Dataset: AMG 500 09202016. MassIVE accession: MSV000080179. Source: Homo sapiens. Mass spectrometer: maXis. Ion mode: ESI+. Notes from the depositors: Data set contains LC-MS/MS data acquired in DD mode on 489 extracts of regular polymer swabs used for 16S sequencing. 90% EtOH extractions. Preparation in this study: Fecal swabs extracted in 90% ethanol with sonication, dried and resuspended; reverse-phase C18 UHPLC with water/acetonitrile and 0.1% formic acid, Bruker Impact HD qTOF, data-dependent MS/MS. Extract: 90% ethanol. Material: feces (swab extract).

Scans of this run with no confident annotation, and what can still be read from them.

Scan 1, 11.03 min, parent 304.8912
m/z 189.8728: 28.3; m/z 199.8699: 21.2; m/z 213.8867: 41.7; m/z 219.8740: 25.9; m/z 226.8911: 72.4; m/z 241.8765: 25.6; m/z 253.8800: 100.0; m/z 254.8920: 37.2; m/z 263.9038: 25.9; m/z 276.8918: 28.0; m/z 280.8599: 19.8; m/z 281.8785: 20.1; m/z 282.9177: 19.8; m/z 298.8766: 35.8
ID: Likely inorganic or metal-containing ion. A better scan would help confirm this.

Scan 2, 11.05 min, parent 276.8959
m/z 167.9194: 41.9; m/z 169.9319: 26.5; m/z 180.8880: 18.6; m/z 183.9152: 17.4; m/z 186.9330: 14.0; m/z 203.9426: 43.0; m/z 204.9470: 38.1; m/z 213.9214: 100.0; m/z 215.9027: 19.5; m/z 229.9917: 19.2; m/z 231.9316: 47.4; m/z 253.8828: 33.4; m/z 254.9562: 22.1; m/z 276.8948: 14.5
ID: Likely inorganic or metal-containing ion. A better scan would help confirm this.

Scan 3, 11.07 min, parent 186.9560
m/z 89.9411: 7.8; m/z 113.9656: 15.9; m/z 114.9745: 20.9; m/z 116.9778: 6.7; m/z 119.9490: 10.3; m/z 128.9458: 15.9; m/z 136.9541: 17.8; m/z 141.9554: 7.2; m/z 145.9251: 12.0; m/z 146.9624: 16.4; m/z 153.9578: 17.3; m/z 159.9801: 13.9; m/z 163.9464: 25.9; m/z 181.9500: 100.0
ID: Likely inorganic or metal-containing ion.

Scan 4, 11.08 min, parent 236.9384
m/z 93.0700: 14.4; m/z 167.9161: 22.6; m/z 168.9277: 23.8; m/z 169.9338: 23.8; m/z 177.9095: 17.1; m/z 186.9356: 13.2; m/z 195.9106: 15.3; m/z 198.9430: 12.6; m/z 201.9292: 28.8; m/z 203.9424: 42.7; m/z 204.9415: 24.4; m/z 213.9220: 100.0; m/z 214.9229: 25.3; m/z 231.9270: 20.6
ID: Likely inorganic or metal-containing ion.

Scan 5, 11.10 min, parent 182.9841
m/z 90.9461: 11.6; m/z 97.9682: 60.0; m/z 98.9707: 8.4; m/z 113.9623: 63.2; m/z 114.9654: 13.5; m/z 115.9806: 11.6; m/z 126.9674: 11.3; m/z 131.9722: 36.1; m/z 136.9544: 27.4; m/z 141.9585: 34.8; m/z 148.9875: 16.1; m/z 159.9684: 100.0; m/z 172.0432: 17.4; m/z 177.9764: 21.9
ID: Likely inorganic or metal-containing ion.

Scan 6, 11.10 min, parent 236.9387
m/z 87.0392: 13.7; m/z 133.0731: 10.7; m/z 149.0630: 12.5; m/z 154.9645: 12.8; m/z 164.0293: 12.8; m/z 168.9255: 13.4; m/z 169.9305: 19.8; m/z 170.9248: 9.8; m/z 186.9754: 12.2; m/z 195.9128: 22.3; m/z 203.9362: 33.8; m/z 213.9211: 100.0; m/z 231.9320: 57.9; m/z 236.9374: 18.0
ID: Likely inorganic or metal-containing ion. A better scan would help confirm this.

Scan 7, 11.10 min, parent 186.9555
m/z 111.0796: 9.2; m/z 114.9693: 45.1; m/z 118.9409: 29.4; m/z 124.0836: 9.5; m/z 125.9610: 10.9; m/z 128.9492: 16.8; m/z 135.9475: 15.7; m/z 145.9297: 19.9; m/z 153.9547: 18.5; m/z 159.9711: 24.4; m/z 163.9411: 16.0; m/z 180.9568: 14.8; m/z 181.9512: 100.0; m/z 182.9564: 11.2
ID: Likely inorganic or metal-containing ion.

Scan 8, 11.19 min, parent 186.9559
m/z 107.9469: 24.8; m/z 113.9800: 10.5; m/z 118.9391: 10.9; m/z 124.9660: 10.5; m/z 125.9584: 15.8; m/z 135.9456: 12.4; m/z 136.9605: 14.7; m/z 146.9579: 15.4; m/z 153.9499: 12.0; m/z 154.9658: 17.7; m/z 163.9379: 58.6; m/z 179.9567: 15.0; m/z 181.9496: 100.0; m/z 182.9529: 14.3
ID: Likely inorganic or metal-containing ion. A better scan would help confirm this.

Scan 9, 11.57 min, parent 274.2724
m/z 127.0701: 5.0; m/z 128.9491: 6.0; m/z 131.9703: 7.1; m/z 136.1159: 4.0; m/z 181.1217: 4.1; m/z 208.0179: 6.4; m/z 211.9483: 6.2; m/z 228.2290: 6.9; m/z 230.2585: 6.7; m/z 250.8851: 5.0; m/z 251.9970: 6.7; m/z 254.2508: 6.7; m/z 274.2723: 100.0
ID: Ion formula probably C16H36NO2+. A better scan would help confirm this.

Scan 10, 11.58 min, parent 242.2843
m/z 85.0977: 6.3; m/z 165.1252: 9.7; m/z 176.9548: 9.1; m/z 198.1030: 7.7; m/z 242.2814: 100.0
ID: The ion is C16H36N+.

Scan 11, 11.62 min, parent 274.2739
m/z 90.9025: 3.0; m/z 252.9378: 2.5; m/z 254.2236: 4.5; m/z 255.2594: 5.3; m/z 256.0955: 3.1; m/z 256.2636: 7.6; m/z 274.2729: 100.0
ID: Ion formula probably C16H36NO2+.

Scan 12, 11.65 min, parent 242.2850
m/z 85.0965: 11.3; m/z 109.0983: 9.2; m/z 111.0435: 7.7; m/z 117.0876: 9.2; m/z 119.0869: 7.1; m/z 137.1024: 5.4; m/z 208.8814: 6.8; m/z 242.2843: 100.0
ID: Ion formula probably C16H36N+.

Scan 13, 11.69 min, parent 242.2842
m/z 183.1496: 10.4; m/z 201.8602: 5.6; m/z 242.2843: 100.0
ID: The ion is C16H36N+. A better scan would help confirm this.

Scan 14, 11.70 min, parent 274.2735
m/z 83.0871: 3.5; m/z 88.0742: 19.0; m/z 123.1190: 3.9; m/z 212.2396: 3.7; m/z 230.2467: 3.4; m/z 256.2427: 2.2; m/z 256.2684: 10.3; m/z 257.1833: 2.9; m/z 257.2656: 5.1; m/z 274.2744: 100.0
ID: The ion is C16H36NO2+.

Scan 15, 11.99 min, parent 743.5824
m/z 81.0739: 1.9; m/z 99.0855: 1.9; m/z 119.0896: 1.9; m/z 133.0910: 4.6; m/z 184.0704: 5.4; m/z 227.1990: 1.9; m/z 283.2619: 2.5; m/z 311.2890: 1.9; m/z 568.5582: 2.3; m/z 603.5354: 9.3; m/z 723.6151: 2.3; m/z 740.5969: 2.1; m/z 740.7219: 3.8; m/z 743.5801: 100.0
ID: No confident formula. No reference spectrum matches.

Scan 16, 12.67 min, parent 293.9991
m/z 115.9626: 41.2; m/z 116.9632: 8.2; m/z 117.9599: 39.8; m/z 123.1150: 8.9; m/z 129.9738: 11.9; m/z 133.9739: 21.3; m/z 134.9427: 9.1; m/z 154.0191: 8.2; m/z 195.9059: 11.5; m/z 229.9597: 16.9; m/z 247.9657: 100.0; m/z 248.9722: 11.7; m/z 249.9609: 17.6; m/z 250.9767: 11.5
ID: Likely inorganic or metal-containing ion. A better scan would help confirm this.

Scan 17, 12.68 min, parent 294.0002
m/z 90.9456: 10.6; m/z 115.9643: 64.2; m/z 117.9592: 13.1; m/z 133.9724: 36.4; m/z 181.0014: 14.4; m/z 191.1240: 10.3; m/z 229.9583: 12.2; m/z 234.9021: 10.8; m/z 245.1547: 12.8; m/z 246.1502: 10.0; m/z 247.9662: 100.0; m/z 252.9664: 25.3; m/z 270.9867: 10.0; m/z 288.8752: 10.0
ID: Likely inorganic or metal-containing ion. A better scan would help confirm this.

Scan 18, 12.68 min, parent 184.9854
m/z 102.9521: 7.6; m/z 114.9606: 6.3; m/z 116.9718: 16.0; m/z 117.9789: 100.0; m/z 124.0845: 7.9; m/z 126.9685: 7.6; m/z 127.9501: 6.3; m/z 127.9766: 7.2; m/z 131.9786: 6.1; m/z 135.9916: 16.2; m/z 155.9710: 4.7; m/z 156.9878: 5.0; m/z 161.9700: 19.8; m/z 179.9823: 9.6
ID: Likely inorganic or metal-containing ion.

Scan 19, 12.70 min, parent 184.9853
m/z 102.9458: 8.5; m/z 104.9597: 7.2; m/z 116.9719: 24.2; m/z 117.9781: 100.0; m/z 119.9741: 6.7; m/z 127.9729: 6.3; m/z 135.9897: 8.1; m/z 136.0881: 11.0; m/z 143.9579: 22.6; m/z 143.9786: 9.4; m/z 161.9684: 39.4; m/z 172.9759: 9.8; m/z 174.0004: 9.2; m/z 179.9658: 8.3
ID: Likely inorganic or metal-containing ion.

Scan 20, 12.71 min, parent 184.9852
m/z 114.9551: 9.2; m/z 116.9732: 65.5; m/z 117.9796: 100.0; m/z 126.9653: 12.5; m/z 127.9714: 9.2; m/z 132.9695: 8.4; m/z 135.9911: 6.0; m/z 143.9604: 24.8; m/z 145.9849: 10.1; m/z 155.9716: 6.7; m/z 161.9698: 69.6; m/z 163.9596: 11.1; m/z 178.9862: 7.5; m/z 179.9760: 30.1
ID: Likely inorganic or metal-containing ion.

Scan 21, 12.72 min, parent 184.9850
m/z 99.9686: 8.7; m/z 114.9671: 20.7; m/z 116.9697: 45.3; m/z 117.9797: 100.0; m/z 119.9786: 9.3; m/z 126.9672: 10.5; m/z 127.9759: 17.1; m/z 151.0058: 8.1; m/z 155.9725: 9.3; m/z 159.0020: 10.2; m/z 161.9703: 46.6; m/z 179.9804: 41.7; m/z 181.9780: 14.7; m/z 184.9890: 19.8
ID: Likely inorganic or metal-containing ion.

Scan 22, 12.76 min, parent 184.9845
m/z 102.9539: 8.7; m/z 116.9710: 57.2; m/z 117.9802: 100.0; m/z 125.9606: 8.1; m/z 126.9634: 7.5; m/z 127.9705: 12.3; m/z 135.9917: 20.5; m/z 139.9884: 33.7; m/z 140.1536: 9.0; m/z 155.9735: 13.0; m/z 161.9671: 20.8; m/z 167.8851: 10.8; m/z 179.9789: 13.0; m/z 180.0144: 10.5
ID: Likely inorganic or metal-containing ion.

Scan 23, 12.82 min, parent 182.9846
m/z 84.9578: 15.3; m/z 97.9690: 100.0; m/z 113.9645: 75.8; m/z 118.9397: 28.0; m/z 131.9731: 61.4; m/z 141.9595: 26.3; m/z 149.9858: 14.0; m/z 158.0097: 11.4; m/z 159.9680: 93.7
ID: Likely inorganic or metal-containing ion.

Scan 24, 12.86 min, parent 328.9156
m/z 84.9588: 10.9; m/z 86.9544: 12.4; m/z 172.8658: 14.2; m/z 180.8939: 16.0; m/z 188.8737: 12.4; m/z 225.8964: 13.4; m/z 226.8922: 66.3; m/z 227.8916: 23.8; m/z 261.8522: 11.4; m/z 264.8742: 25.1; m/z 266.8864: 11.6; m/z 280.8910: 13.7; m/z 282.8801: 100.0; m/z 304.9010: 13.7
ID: Likely inorganic or metal-containing ion. A better scan would help confirm this.

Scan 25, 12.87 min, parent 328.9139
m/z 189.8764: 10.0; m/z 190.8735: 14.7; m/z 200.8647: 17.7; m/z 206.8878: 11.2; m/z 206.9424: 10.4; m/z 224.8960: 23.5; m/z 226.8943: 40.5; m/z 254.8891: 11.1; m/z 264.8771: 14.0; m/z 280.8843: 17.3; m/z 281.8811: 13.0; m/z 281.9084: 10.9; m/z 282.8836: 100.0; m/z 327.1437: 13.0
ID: No confident formula. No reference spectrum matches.

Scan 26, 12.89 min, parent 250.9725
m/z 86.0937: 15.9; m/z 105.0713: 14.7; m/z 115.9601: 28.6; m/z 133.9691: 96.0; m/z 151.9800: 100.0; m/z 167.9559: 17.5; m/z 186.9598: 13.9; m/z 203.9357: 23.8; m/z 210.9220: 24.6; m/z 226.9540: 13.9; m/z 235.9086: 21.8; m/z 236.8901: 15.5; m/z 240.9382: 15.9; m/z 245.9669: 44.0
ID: Likely inorganic or metal-containing ion. A better scan would help confirm this.

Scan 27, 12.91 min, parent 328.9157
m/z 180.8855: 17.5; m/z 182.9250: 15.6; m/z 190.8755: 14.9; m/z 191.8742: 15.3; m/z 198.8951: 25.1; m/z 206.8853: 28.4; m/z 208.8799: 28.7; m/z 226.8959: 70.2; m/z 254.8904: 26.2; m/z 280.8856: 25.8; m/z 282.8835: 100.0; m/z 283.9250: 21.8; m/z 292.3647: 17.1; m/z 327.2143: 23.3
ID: Likely inorganic or metal-containing ion. A better scan would help confirm this.

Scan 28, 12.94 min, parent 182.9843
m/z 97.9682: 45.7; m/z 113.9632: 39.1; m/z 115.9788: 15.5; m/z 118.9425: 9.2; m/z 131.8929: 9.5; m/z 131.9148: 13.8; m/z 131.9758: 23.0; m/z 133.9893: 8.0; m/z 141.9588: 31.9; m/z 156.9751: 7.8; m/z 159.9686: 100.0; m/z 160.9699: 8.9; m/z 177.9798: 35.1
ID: Likely inorganic or metal-containing ion.

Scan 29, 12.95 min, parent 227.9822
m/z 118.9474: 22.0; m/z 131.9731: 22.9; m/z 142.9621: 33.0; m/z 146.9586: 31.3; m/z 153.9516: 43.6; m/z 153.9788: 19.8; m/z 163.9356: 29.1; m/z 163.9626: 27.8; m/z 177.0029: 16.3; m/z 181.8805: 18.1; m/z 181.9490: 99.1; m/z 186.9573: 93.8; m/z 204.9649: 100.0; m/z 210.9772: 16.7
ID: Likely inorganic or metal-containing ion. A better scan would help confirm this.
